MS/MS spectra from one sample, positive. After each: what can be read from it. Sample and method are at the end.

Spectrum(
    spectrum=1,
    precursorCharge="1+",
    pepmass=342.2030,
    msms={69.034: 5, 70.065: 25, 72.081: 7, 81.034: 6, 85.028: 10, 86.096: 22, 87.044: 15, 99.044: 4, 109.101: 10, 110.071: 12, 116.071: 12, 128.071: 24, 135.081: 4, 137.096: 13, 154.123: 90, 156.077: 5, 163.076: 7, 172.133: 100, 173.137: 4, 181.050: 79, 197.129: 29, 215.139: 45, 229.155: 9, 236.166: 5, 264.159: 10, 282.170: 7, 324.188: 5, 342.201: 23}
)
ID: Ion formula probably C16H28N3O5+. This ion alone may not settle the call. Estimated probability 0.56. tR 117 s.
Assigned peaks: 342.201 C16H28N3O5+ precursor; 282.170 C15H24NO4+ loss of CH4N2O; 264.159 C15H22NO3+ loss of CH6N2O2; 236.166 C14H22NO2+; 229.155 C11H21N2O3+; 215.139 C10H19N2O3+; 197.129 C10H17N2O2+; 181.050 C9H9O4+; 172.133 C9H18NO2+; 163.076 C10H11O2+; 156.077 C6H10N3O2+; 154.123 C9H16NO+; 137.096 C9H13O+; 135.081 C9H11O+; 128.071 C6H10NO2+; 116.071 C5H10NO2+; 110.071 C5H8N3+; 109.101 C8H13+; 99.044 C5H7O2+; 87.044 C4H7O2+; 86.096 C5H12N+; 85.028 C4H5O2+; 81.034 C5H5O+; 72.081 C4H10N+; 70.065 C4H8N+; 69.034 C4H5O+

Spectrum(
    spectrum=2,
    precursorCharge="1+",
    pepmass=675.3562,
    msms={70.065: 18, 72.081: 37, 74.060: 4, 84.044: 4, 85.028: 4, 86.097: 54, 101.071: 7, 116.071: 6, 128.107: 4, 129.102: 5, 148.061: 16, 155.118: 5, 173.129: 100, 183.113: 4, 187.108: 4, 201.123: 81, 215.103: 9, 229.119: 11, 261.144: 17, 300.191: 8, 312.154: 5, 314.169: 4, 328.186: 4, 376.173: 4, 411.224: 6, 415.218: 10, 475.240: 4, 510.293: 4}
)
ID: Ion formula probably C29H51N6O12+. Estimated probability 0.58. tR 117 s.
Assigned peaks: 376.173 C15H26N3O8+; 328.186 C15H26N3O5+; 312.154 C14H22N3O5+; 300.191 C14H26N3O4+; 201.123 C9H17N2O3+; 187.108 C8H15N2O3+; 183.113 C9H15N2O2+; 173.129 C8H17N2O2+; 155.118 C8H15N2O+; 148.061 C5H10NO4+; 129.102 C6H13N2O+; 116.071 C5H10NO2+; 101.071 C4H9N2O+; 86.097 C5H12N+; 84.044 C4H6NO+; 74.060 C3H8NO+; 72.081 C4H10N+; 70.065 C4H8N+
Chance of each structure for C29H50N6O12 [M+H]+: CC(C)CC(NC(=O)C(N)CC(=O)O)C(=O)NC(CCC(=O)O)C(=O)NC(C(=O)NC(C(=O)NC(C(=O)O)C(C)O)C(C)C)C(C)C 21%; CCC(C)C(NC(=O)C(N)CO)C(=O)NC(C(=O)NC(C(=O)NC(CCC(=O)O)C(=O)NC(CC(=O)O)C(=O)O)C(C)C)C(C)CC (in silico) 4%; other 75%

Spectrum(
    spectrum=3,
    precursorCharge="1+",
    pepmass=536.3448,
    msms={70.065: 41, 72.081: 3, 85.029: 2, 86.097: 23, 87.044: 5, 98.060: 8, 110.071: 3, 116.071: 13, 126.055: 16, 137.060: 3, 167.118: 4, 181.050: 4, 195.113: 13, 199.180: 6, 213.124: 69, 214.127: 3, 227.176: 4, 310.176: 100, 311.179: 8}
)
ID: Ion C27H46N5O6+, likely [M+H]+ of C27H45N5O6; structure open. Likely class: Polypeptides. Estimated probability 0.73. tR 118 s.
Assigned peaks: 310.176 C15H24N3O4+; 227.176 C12H23N2O2+; 213.124 C10H17N2O3+; 199.180 C11H23N2O+; 195.113 C10H15N2O2+; 126.055 C6H8NO2+; 116.071 C5H10NO2+; 98.060 C5H8NO+; 87.044 C4H7O2+; 86.097 C5H12N+; 70.065 C4H8N+

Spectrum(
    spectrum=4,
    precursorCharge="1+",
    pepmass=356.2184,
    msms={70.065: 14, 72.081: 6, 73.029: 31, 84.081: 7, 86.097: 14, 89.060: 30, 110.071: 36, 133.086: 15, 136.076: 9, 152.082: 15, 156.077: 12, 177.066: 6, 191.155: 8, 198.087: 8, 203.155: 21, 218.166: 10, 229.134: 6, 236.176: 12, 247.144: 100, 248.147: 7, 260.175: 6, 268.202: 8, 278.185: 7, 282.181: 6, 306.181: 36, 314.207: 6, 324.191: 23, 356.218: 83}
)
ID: Ion formula probably C17H30N3O5+. Estimated probability 0.57. tR 119 s.
Assigned peaks: 356.218 C17H30N3O5+ precursor; 324.191 C16H26N3O4+ loss of CH4O; 314.207 C15H28N3O4+ loss of C2H2O; 306.181 C16H24N3O3+ loss of CH6O2; 282.181 C14H24N3O3+ loss of C3H6O2; 278.185 C15H24N3O2+ loss of C2H6O3; 268.202 C14H26N3O2+ loss of C3H4O3; 260.175 C15H22N3O+ loss of C2H8O4; 247.144 C14H19N2O2+; 236.176 C13H22N3O+; 229.134 C14H17N2O+; 218.166 C13H20N3+; 203.155 C13H19N2+; 198.087 C8H12N3O3+; 191.155 C12H19N2+; 177.066 C9H9N2O2+; 156.077 C6H10N3O2+; 152.082 C7H10N3O+; 136.076 C8H10NO+; 110.071 C5H8N3+; 86.097 C5H12N+; 84.081 C5H10N+; 73.029 C3H5O2+; 72.081 C4H10N+; 70.065 C4H8N+
Chance of each structure for C17H29N3O5 [M+H]+: N(alpha)-acetyl-N(tele)-(1,4-dihydroxynonan-3-yl)-histidine, CCCCCC(O)C(CCO)n1cnc(CC(NC(C)=O)C(=O)O)c1 31%; other 69%

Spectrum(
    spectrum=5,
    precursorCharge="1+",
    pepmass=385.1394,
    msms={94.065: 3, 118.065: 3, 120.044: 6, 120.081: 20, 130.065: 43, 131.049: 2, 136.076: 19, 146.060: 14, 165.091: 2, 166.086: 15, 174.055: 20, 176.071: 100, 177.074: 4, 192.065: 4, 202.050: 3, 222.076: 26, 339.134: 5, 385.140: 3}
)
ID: Ion formula probably C20H21N2O6+. Estimated probability 0.71. tR 126 s.
Assigned peaks: 385.140 C20H21N2O6+ precursor; 339.134 C19H19N2O4+ loss of CH2O2; 222.076 C11H12NO4+; 176.071 C10H10NO2+; 174.055 C10H8NO2+; 166.086 C9H12NO2+; 146.060 C9H8NO+; 136.076 C8H10NO+; 130.065 C9H8N+; 120.081 C8H10N+; 120.044 C7H6NO+

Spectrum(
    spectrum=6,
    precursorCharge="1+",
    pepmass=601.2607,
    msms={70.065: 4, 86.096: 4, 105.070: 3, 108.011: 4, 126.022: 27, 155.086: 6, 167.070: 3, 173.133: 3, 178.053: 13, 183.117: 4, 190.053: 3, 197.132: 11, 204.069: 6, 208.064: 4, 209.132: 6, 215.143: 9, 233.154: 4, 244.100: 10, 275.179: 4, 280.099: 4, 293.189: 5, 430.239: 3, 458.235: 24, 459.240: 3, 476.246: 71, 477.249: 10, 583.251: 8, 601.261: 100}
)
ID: Neutral losses: H2O to 583.251. Fragments with one fitting formula: 155.086 C12H11+, 86.096 C5H12N+, 70.065 C4H8N+. Candidate ion formulas, none certain: C27H41N2O13+ (score 0.11, explains 97%). tR 133 s.

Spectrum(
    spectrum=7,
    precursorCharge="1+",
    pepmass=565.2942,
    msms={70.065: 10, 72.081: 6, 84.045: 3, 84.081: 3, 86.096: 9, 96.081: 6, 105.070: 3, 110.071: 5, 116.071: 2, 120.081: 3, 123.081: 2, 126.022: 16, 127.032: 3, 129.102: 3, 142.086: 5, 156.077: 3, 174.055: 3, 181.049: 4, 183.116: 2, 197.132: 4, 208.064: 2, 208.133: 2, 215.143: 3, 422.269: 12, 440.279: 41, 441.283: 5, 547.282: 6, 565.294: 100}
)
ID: Fragments with one fitting formula: 142.086 C7H12NO2+, 123.081 C8H11O+, 120.081 C8H10N+, 116.071 C5H10NO2+, 105.070 C8H9+, 96.081 C6H10N+, 86.096 C5H12N+, 84.081 C5H10N+, 84.045 C4H6NO+, 72.081 C4H10N+, 70.065 C4H8N+. tR 140 s.

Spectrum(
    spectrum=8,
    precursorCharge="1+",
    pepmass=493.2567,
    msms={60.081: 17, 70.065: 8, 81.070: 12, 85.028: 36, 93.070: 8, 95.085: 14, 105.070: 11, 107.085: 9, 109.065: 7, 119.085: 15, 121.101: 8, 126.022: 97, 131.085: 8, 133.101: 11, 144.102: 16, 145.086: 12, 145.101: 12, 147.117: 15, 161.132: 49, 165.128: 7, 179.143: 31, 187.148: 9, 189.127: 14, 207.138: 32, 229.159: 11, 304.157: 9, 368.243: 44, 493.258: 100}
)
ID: Fragments with one fitting formula: 165.128 C11H17O+, 161.132 C12H17+, 147.117 C11H15+, 145.101 C11H13+, 133.101 C10H13+, 131.085 C10H11+, 121.101 C9H13+, 119.085 C9H11+, 107.085 C8H11+, 105.070 C8H9+, 95.085 C7H11+, 93.070 C7H9+, 85.028 C4H5O2+, 81.070 C6H9+, 70.065 C4H8N+, 60.081 C3H10N+. Candidate ion formulas, none certain: C22H41N2O8S+ (score 0.20, explains 100%). tR 141 s.

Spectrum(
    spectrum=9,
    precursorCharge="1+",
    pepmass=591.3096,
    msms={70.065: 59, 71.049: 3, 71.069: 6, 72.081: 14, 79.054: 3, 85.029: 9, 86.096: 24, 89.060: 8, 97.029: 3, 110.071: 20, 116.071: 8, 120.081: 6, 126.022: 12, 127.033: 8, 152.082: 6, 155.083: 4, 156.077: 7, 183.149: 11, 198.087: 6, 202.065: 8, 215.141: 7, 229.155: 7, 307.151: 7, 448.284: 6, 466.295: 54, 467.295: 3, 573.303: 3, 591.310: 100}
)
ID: Fragments with one fitting formula: 156.077 C6H10N3O2+, 120.081 C8H10N+, 116.071 C5H10NO2+, 97.029 C5H5O2+, 89.060 C4H9O2+, 86.096 C5H12N+, 85.029 C4H5O2+, 79.054 C6H7+, 72.081 C4H10N+, 71.049 C4H7O+, 70.065 C4H8N+. tR 144 s.

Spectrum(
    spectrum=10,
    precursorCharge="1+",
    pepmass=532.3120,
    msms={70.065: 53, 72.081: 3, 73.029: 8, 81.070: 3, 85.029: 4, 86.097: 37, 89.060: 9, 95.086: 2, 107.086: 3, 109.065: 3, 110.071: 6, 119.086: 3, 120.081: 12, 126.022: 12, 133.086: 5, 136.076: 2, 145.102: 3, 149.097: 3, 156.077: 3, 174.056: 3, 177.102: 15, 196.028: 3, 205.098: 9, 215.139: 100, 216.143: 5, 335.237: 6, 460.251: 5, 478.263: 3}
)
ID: Ion formula probably C27H42N5O6+. Estimated probability 0.57. tR 148 s.
Assigned peaks: 335.237 C24H31O+; 215.139 C10H19N2O3+; 205.098 C11H13N2O2+; 177.102 C10H13N2O+; 120.081 C8H10N+; 110.071 C5H8N3+; 86.097 C5H12N+; 73.029 C3H5O2+; 70.065 C4H8N+

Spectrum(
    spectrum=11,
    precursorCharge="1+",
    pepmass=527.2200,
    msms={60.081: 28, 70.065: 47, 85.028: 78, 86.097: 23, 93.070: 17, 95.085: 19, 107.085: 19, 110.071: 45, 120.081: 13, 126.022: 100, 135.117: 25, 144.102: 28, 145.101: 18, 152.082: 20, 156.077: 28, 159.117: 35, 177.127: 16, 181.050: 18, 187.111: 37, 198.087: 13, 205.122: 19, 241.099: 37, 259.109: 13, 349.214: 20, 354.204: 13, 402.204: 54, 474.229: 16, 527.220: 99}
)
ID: Fragments with one fitting formula: 159.117 C12H15+, 152.082 C7H10N3O+, 145.101 C11H13+, 135.117 C10H15+, 120.081 C8H10N+, 107.085 C8H11+, 95.085 C7H11+, 93.070 C7H9+, 86.097 C5H12N+, 85.028 C4H5O2+, 70.065 C4H8N+, 60.081 C3H10N+. tR 151 s.

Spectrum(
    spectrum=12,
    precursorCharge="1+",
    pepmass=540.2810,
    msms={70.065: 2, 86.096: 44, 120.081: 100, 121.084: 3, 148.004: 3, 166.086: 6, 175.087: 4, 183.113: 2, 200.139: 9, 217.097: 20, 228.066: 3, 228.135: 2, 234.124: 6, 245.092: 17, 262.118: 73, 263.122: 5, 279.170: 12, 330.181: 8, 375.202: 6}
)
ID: Fragments with one fitting formula: 120.081 C8H10N+, 86.096 C5H12N+. tR 152 s.

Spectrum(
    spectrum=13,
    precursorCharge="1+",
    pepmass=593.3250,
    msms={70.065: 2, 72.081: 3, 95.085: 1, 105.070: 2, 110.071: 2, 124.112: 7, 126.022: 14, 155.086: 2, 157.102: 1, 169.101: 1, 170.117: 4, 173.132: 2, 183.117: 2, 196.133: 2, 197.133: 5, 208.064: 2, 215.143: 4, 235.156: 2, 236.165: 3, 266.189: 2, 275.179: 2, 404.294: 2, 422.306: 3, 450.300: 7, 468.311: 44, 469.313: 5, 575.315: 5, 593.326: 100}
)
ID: Neutral losses: H2O to 575.315. Fragments with one fitting formula: 124.112 C8H14N+, 72.081 C4H10N+, 70.065 C4H8N+. Candidate ion formulas, none certain: C31H49N2O7S+ (score 0.30, explains 100%). tR 152 s.

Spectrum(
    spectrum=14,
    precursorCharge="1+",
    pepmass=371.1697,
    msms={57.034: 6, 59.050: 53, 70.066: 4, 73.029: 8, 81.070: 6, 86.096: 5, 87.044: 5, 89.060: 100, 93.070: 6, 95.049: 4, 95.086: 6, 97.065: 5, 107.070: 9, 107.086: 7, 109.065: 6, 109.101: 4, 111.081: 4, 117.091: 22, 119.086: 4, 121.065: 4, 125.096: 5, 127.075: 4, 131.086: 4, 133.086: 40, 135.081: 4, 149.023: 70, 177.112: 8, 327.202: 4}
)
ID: Candidate ion formulas, none certain: C18H27O8+ (score 0.82, explains 94%). If right, neutral C18H26O8, [M+H]+. If C18H27O8+: main product ions: 177.112 C8H17O4+, 149.023 C8H5O3+, 133.086 C6H13O3+, 125.096 C8H13O+, 121.065 C8H9O+, 117.091 C6H13O2+, 109.065 C7H9O+, 107.086 C8H11+, 107.070 C4H11O3+, 97.065 C6H9O+, 95.086 C7H11+, 95.049 C6H7O+, 93.070 C7H9+, 89.060 C4H9O2+, 87.044 C4H7O2+, 81.070 C6H9+, 73.029 C3H5O2+, 59.050 C3H7O+, 57.034 C3H5O+. tR 156 s.

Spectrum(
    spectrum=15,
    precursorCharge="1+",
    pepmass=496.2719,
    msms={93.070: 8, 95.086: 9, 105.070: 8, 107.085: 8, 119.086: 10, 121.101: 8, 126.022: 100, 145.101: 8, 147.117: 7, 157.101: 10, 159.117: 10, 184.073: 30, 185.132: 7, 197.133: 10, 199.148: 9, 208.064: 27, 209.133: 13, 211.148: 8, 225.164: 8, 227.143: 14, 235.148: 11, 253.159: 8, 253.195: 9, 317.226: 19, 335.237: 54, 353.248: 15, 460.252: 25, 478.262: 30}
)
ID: Composition C26H42NO6S+; not identified further. Likely class: Steroids and steroid derivatives. This scan alone may not settle the call. Estimated probability 0.91. tR 158 s.
Assigned peaks: 478.262 C26H40NO5S+ loss of H2O; 460.252 C26H38NO4S+ loss of 2 H2O; 353.248 C24H33O2+; 335.237 C24H31O+; 317.226 C24H29+; 253.195 C19H25+; 253.159 C18H21O+; 235.148 C18H19+; 227.143 C16H19O+; 225.164 C17H21+; 211.148 C16H19+; 209.133 C16H17+; 208.064 C7H14NO4S+; 199.148 C15H19+; 197.133 C15H17+; 185.132 C14H17+; 184.073 C9H12O4+•; 159.117 C12H15+; 157.101 C12H13+; 147.117 C11H15+; 145.101 C11H13+; 126.022 C2H8NO3S+; 121.101 C9H13+; 119.086 C9H11+; 107.085 C8H11+; 105.070 C8H9+; 95.086 C7H11+; 93.070 C7H9+

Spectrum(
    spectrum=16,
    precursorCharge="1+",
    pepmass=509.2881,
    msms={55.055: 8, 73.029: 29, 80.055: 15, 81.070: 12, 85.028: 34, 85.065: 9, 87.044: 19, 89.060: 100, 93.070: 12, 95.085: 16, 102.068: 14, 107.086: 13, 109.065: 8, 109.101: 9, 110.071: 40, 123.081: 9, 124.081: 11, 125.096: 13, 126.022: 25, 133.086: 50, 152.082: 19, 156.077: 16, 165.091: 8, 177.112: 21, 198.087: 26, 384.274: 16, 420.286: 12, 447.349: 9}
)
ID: Fragments with one fitting formula: 123.081 C8H11O+, 109.101 C8H13+, 107.086 C8H11+, 95.085 C7H11+, 93.070 C7H9+, 89.060 C4H9O2+, 87.044 C4H7O2+, 85.065 C5H9O+, 85.028 C4H5O2+, 81.070 C6H9+, 73.029 C3H5O2+, 55.055 C4H7+. tR 161 s.

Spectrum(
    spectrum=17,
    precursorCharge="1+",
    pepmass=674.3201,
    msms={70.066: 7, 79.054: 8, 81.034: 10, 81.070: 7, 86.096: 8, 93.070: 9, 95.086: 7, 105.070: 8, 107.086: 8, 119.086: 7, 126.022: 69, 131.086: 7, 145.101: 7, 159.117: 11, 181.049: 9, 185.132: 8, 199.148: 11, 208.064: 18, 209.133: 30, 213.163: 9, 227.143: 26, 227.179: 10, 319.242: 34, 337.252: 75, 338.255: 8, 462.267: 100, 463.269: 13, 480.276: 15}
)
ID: Ion C32H52NO12S+, likely [M+H]+ of C32H51NO12S; structure open. Likely class: Steroids and steroid derivatives. Estimated probability 0.76. tR 161 s.
Assigned peaks: 337.252 C24H33O+; 319.242 C24H31+; 227.179 C17H23+; 227.143 C16H19O+; 213.163 C16H21+; 209.133 C16H17+; 208.064 C7H14NO4S+; 199.148 C15H19+; 185.132 C14H17+; 181.049 C9H9O4+; 159.117 C12H15+; 145.101 C11H13+; 131.086 C10H11+; 126.022 C2H8NO3S+; 119.086 C9H11+; 107.086 C8H11+; 105.070 C8H9+; 95.086 C7H11+; 93.070 C7H9+; 86.096 C5H12N+; 81.070 C6H9+; 81.034 C5H5O+; 79.054 C6H7+; 70.066 C4H8N+

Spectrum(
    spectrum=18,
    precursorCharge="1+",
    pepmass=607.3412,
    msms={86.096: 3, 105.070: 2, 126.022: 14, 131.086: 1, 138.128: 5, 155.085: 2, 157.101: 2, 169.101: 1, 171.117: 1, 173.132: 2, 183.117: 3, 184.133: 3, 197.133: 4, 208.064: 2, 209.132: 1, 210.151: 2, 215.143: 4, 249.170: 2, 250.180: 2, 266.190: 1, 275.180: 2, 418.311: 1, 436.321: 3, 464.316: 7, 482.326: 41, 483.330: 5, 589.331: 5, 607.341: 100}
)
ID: Neutral losses: H2O to 589.331. Fragments with one fitting formula: 138.128 C9H16N+, 86.096 C5H12N+. Candidate ion formulas, none certain: C32H51N2O7S+ (score 0.26, explains 97%). tR 161 s.

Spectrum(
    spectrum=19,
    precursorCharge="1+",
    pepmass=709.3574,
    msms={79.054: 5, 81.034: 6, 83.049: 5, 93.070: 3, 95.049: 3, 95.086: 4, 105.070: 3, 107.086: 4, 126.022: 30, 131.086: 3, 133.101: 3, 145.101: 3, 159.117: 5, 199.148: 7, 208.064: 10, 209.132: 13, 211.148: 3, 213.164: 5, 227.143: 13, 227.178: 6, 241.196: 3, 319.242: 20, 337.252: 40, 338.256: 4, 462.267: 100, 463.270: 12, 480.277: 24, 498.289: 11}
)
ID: Ion formula probably C32H57N2O13S+. Estimated probability 0.67. tR 162 s.
Assigned peaks: 462.267 C22H40NO9+; 227.178 C17H23+; 227.143 C16H19O+; 213.164 C16H21+; 208.064 C7H14NO4S+; 199.148 C15H19+; 159.117 C12H15+; 126.022 C2H8NO3S+; 83.049 C5H7O+; 81.034 C5H5O+; 79.054 C6H7+

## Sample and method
Source given for the study: environmental samples
MS platform: Q Exactive
Preparation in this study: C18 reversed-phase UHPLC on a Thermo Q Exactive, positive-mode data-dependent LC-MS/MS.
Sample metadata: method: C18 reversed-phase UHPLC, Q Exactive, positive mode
Study: EMP 500 Metabolomics
